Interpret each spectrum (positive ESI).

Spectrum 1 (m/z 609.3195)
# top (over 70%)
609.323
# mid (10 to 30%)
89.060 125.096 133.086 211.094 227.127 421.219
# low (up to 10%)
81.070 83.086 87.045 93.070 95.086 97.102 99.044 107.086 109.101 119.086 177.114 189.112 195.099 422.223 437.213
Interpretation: Fragments with one fitting formula: 125.096 C8H13O+, 119.086 C9H11+, 109.101 C8H13+, 107.086 C8H11+, 99.044 C5H7O2+, 97.102 C7H13+, 95.086 C7H11+, 93.070 C7H9+, 89.060 C4H9O2+, 87.045 C4H7O2+, 83.086 C6H11+, 81.070 C6H9+. Often a marker: 89.060 (polyethylene glycol unit); isomers are possible. RT 5.1 min.

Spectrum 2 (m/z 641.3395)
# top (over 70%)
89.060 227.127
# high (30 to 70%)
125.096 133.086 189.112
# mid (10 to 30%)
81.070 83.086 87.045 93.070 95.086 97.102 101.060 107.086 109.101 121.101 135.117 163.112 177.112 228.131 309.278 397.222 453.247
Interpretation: Fragments with one fitting formula: 135.117 C10H15+, 125.096 C8H13O+, 121.101 C9H13+, 109.101 C8H13+, 107.086 C8H11+, 101.060 C5H9O2+, 97.102 C7H13+, 95.086 C7H11+, 93.070 C7H9+, 89.060 C4H9O2+, 87.045 C4H7O2+, 83.086 C6H11+, 81.070 C6H9+. Often a marker: 89.060 (polyethylene glycol unit); isomers are possible. RT 5.1 min.

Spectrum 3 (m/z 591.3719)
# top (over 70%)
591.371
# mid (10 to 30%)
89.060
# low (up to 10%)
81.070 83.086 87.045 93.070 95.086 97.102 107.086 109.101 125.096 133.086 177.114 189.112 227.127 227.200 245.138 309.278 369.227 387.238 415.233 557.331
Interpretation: [M+Na]+ of C28H56O11; best candidate, uncertain: CCCCCCCCCC(=O)OCCOCCOCCOCCOCCOCCOCCOCCOCCO. Another ion of the same compound would help confirm this. Confidence 0.65. RT 5.1 min.
Annotated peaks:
m/z 591.371 C28H56NaO11+ (precursor)
m/z 245.138 C12H21O5+
m/z 227.200 C14H27O2+
m/z 227.127 C12H19O4+
m/z 189.112 C9H17O4+
m/z 125.096 C8H13O+
m/z 109.101 C8H13+
m/z 107.086 C8H11+
m/z 97.102 C7H13+
m/z 95.086 C7H11+
m/z 93.070 C7H9+
m/z 89.060 C4H9O2+
m/z 87.045 C4H7O2+
m/z 83.086 C6H11+
m/z 81.070 C6H9+

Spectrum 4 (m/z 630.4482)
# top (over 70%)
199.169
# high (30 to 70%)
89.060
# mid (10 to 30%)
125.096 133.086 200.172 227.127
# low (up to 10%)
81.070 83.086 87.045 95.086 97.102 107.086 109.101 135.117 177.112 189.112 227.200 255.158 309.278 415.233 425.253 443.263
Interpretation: Ranked ion formulas (unconfirmed): C34H65NO7P+ (94% of fragment height). If right, neutral C34H64NO7P, [M+H]+. Assuming C34H65NO7P+: main product ions: 309.278 C20H37O2+, 227.200 C14H27O2+, 227.127 C12H19O4+, 199.169 C12H23O2+, 189.112 C9H17O4+, 125.096 C8H13O+, 109.101 C8H13+, 107.086 C8H11+, 97.102 C7H13+, 95.086 C7H11+, 87.045 C4H7O2+, 83.086 C6H11+, 81.070 C6H9+. RT 5.1 min.

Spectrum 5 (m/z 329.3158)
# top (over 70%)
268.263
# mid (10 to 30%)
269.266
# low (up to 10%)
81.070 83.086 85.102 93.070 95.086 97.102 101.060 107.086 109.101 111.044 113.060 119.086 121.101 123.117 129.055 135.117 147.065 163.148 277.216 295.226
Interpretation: [M+H]+ of C19H40N2O2; a weak lead is N,N-dimethyl-3-(tetradecanoylamino)propan-1-amine oxide, CCCCCCCCCCCCCC(=O)NCCC[N+](C)(C)[O-] or something close to it. Likely class: Fatty Acyls. Confidence 0.69. RT 5.1 min.
Candidates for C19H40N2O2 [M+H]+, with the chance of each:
N,N-dimethyl-3-(tetradecanoylamino)propan-1-amine oxide, CCCCCCCCCCCCCC(=O)NCCC[N+](C)(C)[O-] (0.69)
something else (0.31)
Annotated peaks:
m/z 268.263 C17H34NO+ (loss of C2H7NO)
m/z 121.101 C9H13+
m/z 111.044 C6H7O2+
m/z 109.101 C8H13+
m/z 95.086 C7H11+
m/z 83.086 C6H11+
m/z 81.070 C6H9+

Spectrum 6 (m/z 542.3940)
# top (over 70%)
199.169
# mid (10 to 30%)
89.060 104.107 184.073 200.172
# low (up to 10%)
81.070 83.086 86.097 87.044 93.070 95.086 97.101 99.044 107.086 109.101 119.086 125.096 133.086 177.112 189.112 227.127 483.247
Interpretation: Ranked ion formulas (unconfirmed): C32H52N3O4+ (89% of fragment height). Assuming C32H52N3O4+: fragment formulas: 199.169 C12H23O2+, 104.107 C5H14NO+. RT 5.1 min.

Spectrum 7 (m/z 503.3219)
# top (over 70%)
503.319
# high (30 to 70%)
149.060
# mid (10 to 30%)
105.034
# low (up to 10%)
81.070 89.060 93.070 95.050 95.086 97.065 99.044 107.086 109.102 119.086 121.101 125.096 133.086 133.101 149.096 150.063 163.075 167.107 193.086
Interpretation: Fragments with one fitting formula: 125.096 C8H13O+, 121.101 C9H13+, 119.086 C9H11+, 109.102 C8H13+, 107.086 C8H11+, 99.044 C5H7O2+, 95.086 C7H11+, 93.070 C7H9+, 89.060 C4H9O2+, 81.070 C6H9+. RT 5.1 min.

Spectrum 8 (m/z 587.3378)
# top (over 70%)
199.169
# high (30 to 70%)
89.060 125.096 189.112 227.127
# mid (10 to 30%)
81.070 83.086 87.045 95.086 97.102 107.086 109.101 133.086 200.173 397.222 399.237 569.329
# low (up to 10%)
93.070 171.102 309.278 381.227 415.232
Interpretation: Losses from the precursor: H2O to 569.329. Fragments with one fitting formula: 125.096 C8H13O+, 109.101 C8H13+, 107.086 C8H11+, 97.102 C7H13+, 95.086 C7H11+, 93.070 C7H9+, 89.060 C4H9O2+, 87.045 C4H7O2+, 83.086 C6H11+, 81.070 C6H9+. Often a marker: 89.060 (polyethylene glycol unit); isomers are possible. Ranked ion formulas (unconfirmed): C28H52NaO11+ (95% of fragment height). RT 5.1 min.

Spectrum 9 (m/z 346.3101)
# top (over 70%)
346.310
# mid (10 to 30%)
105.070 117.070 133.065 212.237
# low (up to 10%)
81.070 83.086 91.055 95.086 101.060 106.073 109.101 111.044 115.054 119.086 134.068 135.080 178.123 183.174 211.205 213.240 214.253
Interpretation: Likely formula C23H40NO ([M]+, ion C23H40NO+). Confidence 0.75. RT 5.1 min.
Candidates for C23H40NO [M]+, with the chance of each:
CCCCCCCCCCCC[N+](C)(C)Cc1ccc(C(C)=O)cc1 (in silico) (0.18)
something else (0.82)
Annotated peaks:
m/z 346.310 C23H40NO+ (precursor)
m/z 214.253 C14H32N+
m/z 212.237 C14H30N+
m/z 183.174 C12H23O+
m/z 135.080 C9H11O+
m/z 133.065 C9H9O+
m/z 119.086 C9H11+
m/z 117.070 C9H9+
m/z 105.070 C8H9+
m/z 91.055 C7H7+

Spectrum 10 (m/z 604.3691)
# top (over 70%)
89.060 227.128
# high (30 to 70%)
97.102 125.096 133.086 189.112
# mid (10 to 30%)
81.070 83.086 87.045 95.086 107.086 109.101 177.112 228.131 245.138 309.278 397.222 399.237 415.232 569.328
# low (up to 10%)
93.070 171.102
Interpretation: Ion formula probably C30H54NO11+. RT 5.1 min.
Annotated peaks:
m/z 415.232 C21H35O8+
m/z 399.237 C21H35O7+
m/z 397.222 C21H33O7+
m/z 309.278 C20H37O2+
m/z 245.138 C12H21O5+
m/z 227.128 C12H19O4+
m/z 189.112 C9H17O4+
m/z 177.112 C8H17O4+
m/z 171.102 C9H15O3+
m/z 125.096 C8H13O+
m/z 109.101 C8H13+
m/z 107.086 C8H11+
m/z 97.102 C7H13+
m/z 95.086 C7H11+
m/z 93.070 C7H9+
m/z 89.060 C4H9O2+
m/z 87.045 C4H7O2+
m/z 83.086 C6H11+
m/z 81.070 C6H9+

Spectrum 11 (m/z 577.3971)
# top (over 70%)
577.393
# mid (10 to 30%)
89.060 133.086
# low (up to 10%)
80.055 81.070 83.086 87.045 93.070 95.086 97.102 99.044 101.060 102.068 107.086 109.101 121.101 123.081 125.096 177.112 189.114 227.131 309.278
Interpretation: Fragments with one fitting formula: 125.096 C8H13O+, 123.081 C8H11O+, 121.101 C9H13+, 109.101 C8H13+, 107.086 C8H11+, 101.060 C5H9O2+, 99.044 C5H7O2+, 97.102 C7H13+, 95.086 C7H11+, 93.070 C7H9+, 89.060 C4H9O2+, 87.045 C4H7O2+, 83.086 C6H11+, 81.070 C6H9+. Often a marker: 89.060 (polyethylene glycol unit); isomers are possible. RT 5.1 min.

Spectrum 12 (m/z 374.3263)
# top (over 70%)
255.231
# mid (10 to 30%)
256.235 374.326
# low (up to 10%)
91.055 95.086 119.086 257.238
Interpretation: Likely bis(2-hydroxyethyl)-methyl-(2-tetradecanoyloxyethyl)azanium, CCCCCCCCCCCCCC(=O)OCC[N+](C)(CCO)CCO or a close isomer (C21H44NO4, [M]+). Confidence 0.73. RT 5.1 min.
Candidates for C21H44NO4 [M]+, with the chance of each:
bis(2-hydroxyethyl)-methyl-(2-tetradecanoyloxyethyl)azanium, CCCCCCCCCCCCCC(=O)OCC[N+](C)(CCO)CCO (0.73)
something else (0.27)
Annotated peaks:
m/z 374.326 C21H44NO4+ (precursor)
m/z 255.231 C16H31O2+
m/z 119.086 C9H11+

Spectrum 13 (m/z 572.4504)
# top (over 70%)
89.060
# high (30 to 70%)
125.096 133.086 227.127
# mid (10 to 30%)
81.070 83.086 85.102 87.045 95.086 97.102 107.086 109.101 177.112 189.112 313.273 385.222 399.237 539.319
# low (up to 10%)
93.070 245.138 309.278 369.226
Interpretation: Fragments with one fitting formula: 125.096 C8H13O+, 109.101 C8H13+, 107.086 C8H11+, 97.102 C7H13+, 95.086 C7H11+, 93.070 C7H9+, 89.060 C4H9O2+, 87.045 C4H7O2+, 85.102 C6H13+, 83.086 C6H11+, 81.070 C6H9+. Often a marker: 89.060 (polyethylene glycol unit); isomers are possible. Ranked ion formulas (unconfirmed): C32H62NO7+ (89% of fragment height). RT 5.2 min.

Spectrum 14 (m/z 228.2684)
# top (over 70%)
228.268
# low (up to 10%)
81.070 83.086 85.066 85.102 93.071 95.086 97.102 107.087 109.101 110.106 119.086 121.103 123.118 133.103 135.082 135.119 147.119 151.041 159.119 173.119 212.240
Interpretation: The ion is C15H34N+. RT 5.2 min.

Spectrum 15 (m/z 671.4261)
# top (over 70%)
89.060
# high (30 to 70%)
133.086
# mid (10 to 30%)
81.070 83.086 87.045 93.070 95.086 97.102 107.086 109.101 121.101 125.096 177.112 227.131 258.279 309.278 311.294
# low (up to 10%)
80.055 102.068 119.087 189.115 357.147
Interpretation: Fragments with one fitting formula: 125.096 C8H13O+, 121.101 C9H13+, 109.101 C8H13+, 107.086 C8H11+, 97.102 C7H13+, 95.086 C7H11+, 93.070 C7H9+, 89.060 C4H9O2+, 87.045 C4H7O2+, 83.086 C6H11+, 81.070 C6H9+. Often a marker: 89.060 (polyethylene glycol unit); isomers are possible. Ranked ion formulas (unconfirmed): C38H59N2O8+ (97% of fragment height). RT 5.2 min.

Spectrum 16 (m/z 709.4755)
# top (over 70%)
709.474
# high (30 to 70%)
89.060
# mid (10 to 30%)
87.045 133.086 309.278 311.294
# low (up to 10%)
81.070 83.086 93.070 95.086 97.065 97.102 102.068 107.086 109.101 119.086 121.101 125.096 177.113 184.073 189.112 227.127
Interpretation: Fragments with one fitting formula: 125.096 C8H13O+, 121.101 C9H13+, 119.086 C9H11+, 109.101 C8H13+, 107.086 C8H11+, 97.102 C7H13+, 97.065 C6H9O+, 95.086 C7H11+, 93.070 C7H9+, 89.060 C4H9O2+, 87.045 C4H7O2+, 83.086 C6H11+, 81.070 C6H9+. Often a marker: 89.060 (polyethylene glycol unit); isomers are possible. RT 5.2 min.

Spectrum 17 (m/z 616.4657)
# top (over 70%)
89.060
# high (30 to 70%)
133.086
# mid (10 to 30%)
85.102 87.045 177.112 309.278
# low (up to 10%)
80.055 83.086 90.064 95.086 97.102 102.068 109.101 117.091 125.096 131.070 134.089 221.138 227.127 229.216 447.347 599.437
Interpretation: [M+NH4]+ of C30H62O11; a weak lead is CCCCCCCCCCOCCOCCOCCOCCOCCOCCOCCOCCOCCOCCO or something close to it. Confidence 0.58. RT 5.2 min.
Candidates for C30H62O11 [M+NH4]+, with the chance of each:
CCCCCCCCCCOCCOCCOCCOCCOCCOCCOCCOCCOCCOCCO (0.58)
something else (0.42)
Annotated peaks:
m/z 309.278 C20H37O2+
m/z 229.216 C14H29O2+
m/z 221.138 C10H21O5+
m/z 177.112 C8H17O4+
m/z 117.091 C6H13O2+
m/z 97.102 C7H13+
m/z 89.060 C4H9O2+
m/z 87.045 C4H7O2+
m/z 85.102 C6H13+
m/z 83.086 C6H11+

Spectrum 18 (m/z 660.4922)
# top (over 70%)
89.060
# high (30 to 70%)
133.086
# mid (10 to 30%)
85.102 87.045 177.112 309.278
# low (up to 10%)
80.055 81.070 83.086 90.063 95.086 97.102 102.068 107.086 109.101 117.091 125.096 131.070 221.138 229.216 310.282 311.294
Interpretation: [M+NH4]+ of C32H66O12; a weak lead is CCCCCCCCCCOCCOCCOCCOCCOCCOCCOCCOCCOCCOCCOCCO or something close to it. Likely class: Organooxygen compounds. Confidence 0.56. RT 5.2 min.
Candidates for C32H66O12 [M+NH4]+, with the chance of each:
CCCCCCCCCCOCCOCCOCCOCCOCCOCCOCCOCCOCCOCCOCCO (0.56)
something else (0.44)
Annotated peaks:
m/z 311.294 C20H39O2+
m/z 309.278 C20H37O2+
m/z 229.216 C14H29O2+
m/z 221.138 C10H21O5+
m/z 177.112 C8H17O4+
m/z 117.091 C6H13O2+
m/z 109.101 C8H13+
m/z 107.086 C8H11+
m/z 97.102 C7H13+
m/z 95.086 C7H11+
m/z 89.060 C4H9O2+
m/z 87.045 C4H7O2+
m/z 85.102 C6H13+
m/z 83.086 C6H11+
m/z 81.070 C6H9+

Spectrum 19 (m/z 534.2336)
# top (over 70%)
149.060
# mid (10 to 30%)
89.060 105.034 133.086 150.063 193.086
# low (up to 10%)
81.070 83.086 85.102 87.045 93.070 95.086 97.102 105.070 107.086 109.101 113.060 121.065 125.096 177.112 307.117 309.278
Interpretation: Ion formula probably C27H36NO10+. Confidence 0.52. RT 5.2 min.
Candidates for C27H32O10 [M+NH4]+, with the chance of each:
O=C(CCCC(=O)OCCOCCOC(=O)c1ccccc1)OCCOCCOC(=O)c1ccccc1 (in silico) (0.14)
something else (0.86)
Annotated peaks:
m/z 193.086 C11H13O3+
m/z 177.112 C8H17O4+
m/z 149.060 C9H9O2+
m/z 113.060 C6H9O2+
m/z 109.101 C8H13+
m/z 107.086 C8H11+
m/z 105.034 C7H5O+
m/z 97.102 C7H13+
m/z 95.086 C7H11+
m/z 89.060 C4H9O2+
m/z 87.045 C4H7O2+
m/z 85.102 C6H13+
m/z 81.070 C6H9+

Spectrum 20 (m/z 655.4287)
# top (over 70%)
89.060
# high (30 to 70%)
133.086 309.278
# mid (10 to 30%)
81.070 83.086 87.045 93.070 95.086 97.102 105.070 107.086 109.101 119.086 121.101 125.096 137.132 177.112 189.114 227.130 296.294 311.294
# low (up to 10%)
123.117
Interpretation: Fragments with one fitting formula: 137.132 C10H17+, 125.096 C8H13O+, 123.117 C9H15+, 121.101 C9H13+, 119.086 C9H11+, 109.101 C8H13+, 107.086 C8H11+, 105.070 C8H9+, 97.102 C7H13+, 95.086 C7H11+, 93.070 C7H9+, 89.060 C4H9O2+, 87.045 C4H7O2+, 83.086 C6H11+, 81.070 C6H9+. Often a marker: 89.060 (polyethylene glycol unit); isomers are possible. RT 5.2 min.

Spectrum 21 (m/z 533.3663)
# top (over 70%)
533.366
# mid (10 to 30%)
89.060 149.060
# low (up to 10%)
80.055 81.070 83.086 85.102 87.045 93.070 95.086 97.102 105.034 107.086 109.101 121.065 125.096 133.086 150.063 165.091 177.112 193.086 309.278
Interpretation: [M+Na]+ of C26H54O9; a weak lead is CCCCCCCCCCOCCOCCOCCOCCOCCOCCOCCOCCO or something close to it. Likely class: Organooxygen compounds. Another ion of the same compound would help confirm this. Confidence 0.50. RT 5.2 min.
Annotated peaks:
m/z 533.366 C26H54NaO9+ (precursor)
m/z 309.278 C18H38NaO2+
m/z 193.086 C11H13O3+
m/z 177.112 C8H17O4+
m/z 165.091 C10H13O2+
m/z 149.060 C9H9O2+
m/z 125.096 C8H13O+
m/z 121.065 C8H9O+
m/z 109.101 C8H13+
m/z 107.086 C8H11+
m/z 105.034 C7H5O+
m/z 97.102 C7H13+
m/z 95.086 C7H11+
m/z 93.070 C7H9+
m/z 89.060 C4H9O2+
m/z 87.045 C4H7O2+
m/z 85.102 C6H13+
m/z 83.086 C6H11+
m/z 81.070 C6H9+

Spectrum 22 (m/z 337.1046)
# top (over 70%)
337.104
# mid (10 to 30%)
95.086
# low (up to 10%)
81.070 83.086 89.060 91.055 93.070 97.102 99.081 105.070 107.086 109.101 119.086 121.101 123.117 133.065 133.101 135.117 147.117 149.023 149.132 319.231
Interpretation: Likely formula C18H18O5 ([M+Na]+, ion C18H18NaO5+). Confidence 0.77. RT 5.2 min.
Annotated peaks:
m/z 337.104 C18H18NaO5+ (precursor)
m/z 149.023 C8H5O3+
m/z 147.117 C11H15+
m/z 135.117 C10H15+
m/z 133.065 C9H9O+
m/z 121.101 C9H13+
m/z 119.086 C9H11+
m/z 109.101 C8H13+
m/z 107.086 C8H11+
m/z 105.070 C8H9+
m/z 99.081 C6H11O+
m/z 95.086 C7H11+
m/z 93.070 C7H9+
m/z 91.055 C7H7+
m/z 83.086 C6H11+
m/z 81.070 C6H9+

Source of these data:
Listed for the study as a whole: Homo sapiens, environmental samples
Acquired on: Orbitrap (Q-Exactive)
Preparation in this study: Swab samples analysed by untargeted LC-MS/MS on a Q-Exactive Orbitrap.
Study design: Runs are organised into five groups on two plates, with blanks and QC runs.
Material: swab
